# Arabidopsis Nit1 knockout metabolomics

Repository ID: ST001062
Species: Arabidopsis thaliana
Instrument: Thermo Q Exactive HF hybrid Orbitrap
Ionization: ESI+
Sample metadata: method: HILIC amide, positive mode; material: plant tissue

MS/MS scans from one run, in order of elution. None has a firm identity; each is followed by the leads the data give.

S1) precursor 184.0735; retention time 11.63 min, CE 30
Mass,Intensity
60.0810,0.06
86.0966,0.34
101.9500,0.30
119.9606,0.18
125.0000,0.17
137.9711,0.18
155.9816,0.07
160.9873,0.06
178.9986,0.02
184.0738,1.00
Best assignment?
Best structure, with high confidence: Phosphocholine, C[N+](C)(C)CCOP(=O)([O-])O (C5H15NO4P, [M]+).

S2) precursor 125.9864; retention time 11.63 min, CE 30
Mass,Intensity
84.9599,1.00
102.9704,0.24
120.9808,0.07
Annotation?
Reads as calcium adduct ion (CaC3H4NO2+). Confidence 0.65.

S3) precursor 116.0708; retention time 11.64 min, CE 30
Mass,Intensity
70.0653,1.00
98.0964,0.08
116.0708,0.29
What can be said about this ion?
[M+H]+ of C5H9NO2, probably Proline, O=C(O)C1CCCN1. Class: Carboxylic acids and derivatives. Confidence 0.80.
Possible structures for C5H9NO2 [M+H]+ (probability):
  Proline, O=C(O)C1CCCN1 0.80
  something else 0.20
Peak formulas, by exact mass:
  116.0708 = C5H10NO2+ precursor
  70.0653 = C4H8N+ pyrrolinium (proline/pyrrolidine immonium)

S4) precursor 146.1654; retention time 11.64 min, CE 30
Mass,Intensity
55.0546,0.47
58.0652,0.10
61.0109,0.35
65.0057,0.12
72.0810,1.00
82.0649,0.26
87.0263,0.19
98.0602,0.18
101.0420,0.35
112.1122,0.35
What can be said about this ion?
Tentatively spermidine, NCCCCNCCCN (C7H19N3, [M+H]+). The spectrum may be mixed.

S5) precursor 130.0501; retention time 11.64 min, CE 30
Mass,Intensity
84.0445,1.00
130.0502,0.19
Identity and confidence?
Likely formula C5H7NO3 ([M+H]+, ion C5H8NO3+). Confidence 0.78.
Possible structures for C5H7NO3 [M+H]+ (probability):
  Pyroglutamic acid, O=C1CCC(C(=O)O)N1 0.30
  something else 0.70
Peak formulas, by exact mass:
  130.0502 = C5H8NO3+ precursor
  84.0445 = C4H6NO+ loss of CH2O2

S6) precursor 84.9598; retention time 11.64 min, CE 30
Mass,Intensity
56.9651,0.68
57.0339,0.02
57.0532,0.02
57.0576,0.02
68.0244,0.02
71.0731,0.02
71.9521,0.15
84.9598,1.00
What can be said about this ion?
Reads as inorganic or metal-containing ion. Confidence 0.80.

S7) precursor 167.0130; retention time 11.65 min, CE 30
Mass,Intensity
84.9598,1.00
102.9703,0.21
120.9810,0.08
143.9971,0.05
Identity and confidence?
Reads as inorganic or metal-containing ion. Confidence 0.80.

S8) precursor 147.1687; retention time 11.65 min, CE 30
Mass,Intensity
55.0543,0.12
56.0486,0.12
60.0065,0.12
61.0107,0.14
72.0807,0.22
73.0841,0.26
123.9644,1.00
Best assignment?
Ion formula C7H20N3+; adduct and structure open. The selected precursor is its M+1 isotope peak. The spectrum may be mixed.

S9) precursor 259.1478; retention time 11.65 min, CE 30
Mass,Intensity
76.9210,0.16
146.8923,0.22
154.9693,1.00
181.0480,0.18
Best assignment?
Reads as inorganic or metal-containing ion. This scan alone may not settle the call. Confidence 0.78.

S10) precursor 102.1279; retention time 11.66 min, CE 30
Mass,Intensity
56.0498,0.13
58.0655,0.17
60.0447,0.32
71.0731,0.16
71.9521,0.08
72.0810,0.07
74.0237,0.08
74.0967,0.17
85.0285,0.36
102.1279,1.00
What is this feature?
Ion formula C6H16N+; adduct and structure open. The spectrum may be mixed.

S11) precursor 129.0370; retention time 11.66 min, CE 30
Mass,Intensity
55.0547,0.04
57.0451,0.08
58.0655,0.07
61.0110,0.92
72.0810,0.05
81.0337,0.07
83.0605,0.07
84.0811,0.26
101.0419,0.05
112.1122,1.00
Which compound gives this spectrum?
Fragments with one fitting formula: 83.0605 C4H7N2+, 81.0337 C5H5O+, 57.0451 C2H5N2+. The spectrum may be mixed.

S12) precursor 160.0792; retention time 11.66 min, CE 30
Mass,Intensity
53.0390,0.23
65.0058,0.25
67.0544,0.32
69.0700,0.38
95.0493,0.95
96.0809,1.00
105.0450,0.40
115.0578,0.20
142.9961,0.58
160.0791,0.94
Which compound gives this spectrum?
Tentatively 6-methylsulfinylhexanenitrile, C[S+]([O-])CCCCCC#N (C7H13NOS, [M+H]+). Confidence 0.52.
Possible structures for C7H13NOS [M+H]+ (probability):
  6-methylsulfinylhexanenitrile, C[S+]([O-])CCCCCC#N 0.52
  6-(methylthio)hexanenitrile oxide, CSCCCCCC#[N+][O-] 0.07
  something else 0.41
Peak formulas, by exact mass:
  160.0791 = C7H14NOS+ precursor
  115.0578 = C6H11S+ loss of CH3NO
  96.0809 = C6H10N+ loss of CH4OS
  95.0493 = C6H7O+ loss of CH7NS
  69.0700 = C5H9+ loss of C2H5NOS
  67.0544 = C5H7+ loss of C2H7NOS
  65.0058 = CH5OS+ loss of C6H9N
  53.0390 = C4H5+

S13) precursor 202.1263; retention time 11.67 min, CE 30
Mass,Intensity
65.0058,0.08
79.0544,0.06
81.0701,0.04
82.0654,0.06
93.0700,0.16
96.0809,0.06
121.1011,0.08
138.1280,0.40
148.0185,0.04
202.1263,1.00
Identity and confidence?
[M+H]+ of C10H19NOS, probably 9-methanesulfinylnonanenitrile, C[S+]([O-])CCCCCCCCC#N. Class: Sulfoxides. Confidence 0.78.
Possible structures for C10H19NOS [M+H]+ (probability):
  9-methanesulfinylnonanenitrile, C[S+]([O-])CCCCCCCCC#N 0.78
  something else 0.22
Peak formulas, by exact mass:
  202.1263 = C10H20NOS+ precursor
  138.1280 = C9H16N+ from *CCCCCCCCC#N
  121.1011 = C9H13+ loss of CH7NOS
  96.0809 = C6H10N+ from *CCCCCC#N
  93.0700 = C7H9+
  82.0654 = C5H8N+ from *CCCCC#N
  81.0701 = C6H9+
  79.0544 = C6H7+
  65.0058 = CH5OS+

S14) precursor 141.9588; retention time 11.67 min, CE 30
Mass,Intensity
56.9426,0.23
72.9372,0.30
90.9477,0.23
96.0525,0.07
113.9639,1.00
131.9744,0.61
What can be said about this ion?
Reads as inorganic or metal-containing ion. Confidence 0.80.

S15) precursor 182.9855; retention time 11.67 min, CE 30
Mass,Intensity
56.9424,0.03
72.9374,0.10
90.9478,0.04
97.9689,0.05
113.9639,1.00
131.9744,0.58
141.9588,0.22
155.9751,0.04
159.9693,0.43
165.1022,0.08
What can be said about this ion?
Reads as inorganic or metal-containing ion. Confidence 0.80.

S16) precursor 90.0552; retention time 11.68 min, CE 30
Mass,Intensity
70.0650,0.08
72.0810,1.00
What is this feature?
Ion formula C3H8NO2+; adduct and structure open. Much of the strong signal is not assigned to this ion.

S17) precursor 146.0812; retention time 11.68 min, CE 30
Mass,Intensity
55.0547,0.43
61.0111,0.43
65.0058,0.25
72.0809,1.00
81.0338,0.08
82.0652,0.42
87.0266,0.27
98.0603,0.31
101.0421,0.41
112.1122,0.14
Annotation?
Likely formula C6H11NO3 ([M+H]+, ion C6H12NO3+). Class: Carboxylic acids and derivatives. Confidence 0.88. The spectrum may be mixed.
Possible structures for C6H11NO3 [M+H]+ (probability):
  2-formamido-3-methylbutanoic acid, CC(C)C(NC=O)C(=O)O 0.07
  3-amino-4-methyl-2-oxopentanoic acid, CC(C)C(N)C(=O)C(=O)O 0.05
  N-Isobutyrylglycine, CC(C)C(=O)NCC(=O)O 0.04
  something else 0.84
Peak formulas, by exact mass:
  98.0603 = C5H8NO+ loss of CH4O2
  82.0652 = C5H8N+ loss of CH2O2 + H2O
  81.0338 = C5H5O+ loss of CH7NO2
  72.0809 = C4H10N+ loss of C2H2O3
  55.0547 = C4H7+ loss of C2H5NO3

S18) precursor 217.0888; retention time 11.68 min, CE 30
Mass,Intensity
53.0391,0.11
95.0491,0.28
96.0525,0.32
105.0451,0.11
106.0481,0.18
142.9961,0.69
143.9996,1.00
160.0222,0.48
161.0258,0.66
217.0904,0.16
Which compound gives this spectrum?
Reads as magnesium adduct ion (MgC4H16N3O4Na+). Confidence 0.55.

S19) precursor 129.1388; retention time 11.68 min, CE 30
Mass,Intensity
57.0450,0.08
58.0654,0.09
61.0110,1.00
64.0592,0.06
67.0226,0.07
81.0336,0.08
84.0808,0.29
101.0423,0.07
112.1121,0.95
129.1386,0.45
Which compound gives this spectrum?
Ion formula C7H17N2+; adduct and structure open. Possibly formed in the source. Confidence 1.00. The spectrum may be mixed.
Peak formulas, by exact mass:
  129.1386 = C7H17N2+ precursor
  112.1121 = C7H14N+ loss of NH3
  84.0808 = C5H10N+ loss of C2H7N
  58.0654 = C3H8N+ loss of C4H9N
  57.0450 = C2H5N2+ loss of C5H12

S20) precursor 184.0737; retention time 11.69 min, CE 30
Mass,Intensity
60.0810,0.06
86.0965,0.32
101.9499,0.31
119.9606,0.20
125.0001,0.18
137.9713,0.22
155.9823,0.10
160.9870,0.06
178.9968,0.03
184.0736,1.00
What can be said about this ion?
Best structure, with high confidence: Phosphocholine, C[N+](C)(C)CCOP(=O)([O-])O (C5H15NO4P, [M]+).

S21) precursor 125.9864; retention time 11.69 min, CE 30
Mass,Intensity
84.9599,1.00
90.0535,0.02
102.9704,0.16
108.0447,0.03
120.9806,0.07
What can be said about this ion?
Reads as calcium adduct ion (CaC3H4NO2+). Confidence 0.65.

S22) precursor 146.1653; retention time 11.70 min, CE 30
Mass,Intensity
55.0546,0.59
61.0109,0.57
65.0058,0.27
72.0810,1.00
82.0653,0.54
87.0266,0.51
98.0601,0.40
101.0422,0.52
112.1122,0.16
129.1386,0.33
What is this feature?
Tentatively spermidine, NCCCCNCCCN (C7H19N3, [M+H]+). The spectrum may be mixed.

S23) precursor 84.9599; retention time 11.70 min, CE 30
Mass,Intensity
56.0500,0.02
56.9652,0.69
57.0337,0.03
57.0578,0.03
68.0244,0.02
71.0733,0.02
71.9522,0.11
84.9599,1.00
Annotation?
Reads as inorganic or metal-containing ion. This scan alone may not settle the call. Confidence 0.78.

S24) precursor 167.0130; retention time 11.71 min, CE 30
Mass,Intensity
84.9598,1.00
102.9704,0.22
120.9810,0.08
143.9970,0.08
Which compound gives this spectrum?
Reads as inorganic or metal-containing ion. Confidence 0.80.

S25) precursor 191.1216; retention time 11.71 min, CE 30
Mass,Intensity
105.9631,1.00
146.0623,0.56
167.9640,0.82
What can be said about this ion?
Reads as inorganic or metal-containing ion. This scan alone may not settle the call. Confidence 0.78.

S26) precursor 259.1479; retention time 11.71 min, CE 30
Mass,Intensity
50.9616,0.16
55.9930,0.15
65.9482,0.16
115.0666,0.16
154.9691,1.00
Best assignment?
Reads as inorganic or metal-containing ion. This scan alone may not settle the call. Confidence 0.78.

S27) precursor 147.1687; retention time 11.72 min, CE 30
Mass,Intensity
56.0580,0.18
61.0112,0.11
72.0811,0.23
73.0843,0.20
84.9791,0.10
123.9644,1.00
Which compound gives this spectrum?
Ion formula C7H20N3+; adduct and structure open. The selected precursor is its M+1 isotope peak. The spectrum may be mixed.

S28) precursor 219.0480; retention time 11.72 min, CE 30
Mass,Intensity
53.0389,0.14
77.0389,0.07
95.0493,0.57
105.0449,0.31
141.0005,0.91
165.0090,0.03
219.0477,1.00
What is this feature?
[M+H]+ of C12H10O2S, probably Diphenylsulfone, O=S(=O)(c1ccccc1)c1ccccc1. Class: Benzene and substituted derivatives. Confidence 0.90.
Possible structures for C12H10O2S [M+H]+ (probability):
  Diphenylsulfone, O=S(=O)(c1ccccc1)c1ccccc1 0.90
  something else 0.10
Peak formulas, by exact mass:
  219.0477 = C12H11O2S+ precursor
  141.0005 = C6H5O2S+ from *S(=O)(=O)c1ccccc1
  95.0493 = C6H7O+
  77.0389 = C6H5+ phenyl
  53.0389 = C4H5+

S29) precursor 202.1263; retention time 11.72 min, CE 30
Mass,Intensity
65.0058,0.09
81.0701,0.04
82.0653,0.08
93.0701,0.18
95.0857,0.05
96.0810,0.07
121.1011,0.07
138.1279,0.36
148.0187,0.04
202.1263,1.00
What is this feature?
[M+H]+ of C10H19NOS, probably 9-methanesulfinylnonanenitrile, C[S+]([O-])CCCCCCCCC#N. Class: Sulfoxides. Confidence 0.78.
Possible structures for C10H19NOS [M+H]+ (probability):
  9-methanesulfinylnonanenitrile, C[S+]([O-])CCCCCCCCC#N 0.78
  something else 0.22
Peak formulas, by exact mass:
  202.1263 = C10H20NOS+ precursor
  138.1279 = C9H16N+ from *CCCCCCCCC#N
  121.1011 = C9H13+ loss of CH7NOS
  96.0810 = C6H10N+ from *CCCCCC#N
  95.0857 = C7H11+
  93.0701 = C7H9+
  82.0653 = C5H8N+ from *CCCCC#N
  81.0701 = C6H9+
  65.0058 = CH5OS+

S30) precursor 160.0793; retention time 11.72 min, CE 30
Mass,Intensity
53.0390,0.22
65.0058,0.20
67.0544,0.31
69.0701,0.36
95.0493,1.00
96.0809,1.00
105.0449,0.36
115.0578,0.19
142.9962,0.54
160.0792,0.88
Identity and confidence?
Tentatively 6-methylsulfinylhexanenitrile, C[S+]([O-])CCCCCC#N (C7H13NOS, [M+H]+). Confidence 0.52.
Possible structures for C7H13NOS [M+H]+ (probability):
  6-methylsulfinylhexanenitrile, C[S+]([O-])CCCCCC#N 0.52
  6-(methylthio)hexanenitrile oxide, CSCCCCCC#[N+][O-] 0.07
  something else 0.41
Peak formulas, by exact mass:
  160.0792 = C7H14NOS+ precursor
  115.0578 = C6H11S+ loss of CH3NO
  96.0809 = C6H10N+ loss of CH4OS
  95.0493 = C6H7O+ loss of CH7NS
  69.0701 = C5H9+ loss of C2H5NOS
  67.0544 = C5H7+ loss of C2H7NOS
  65.0058 = CH5OS+ loss of C6H9N
  53.0390 = C4H5+
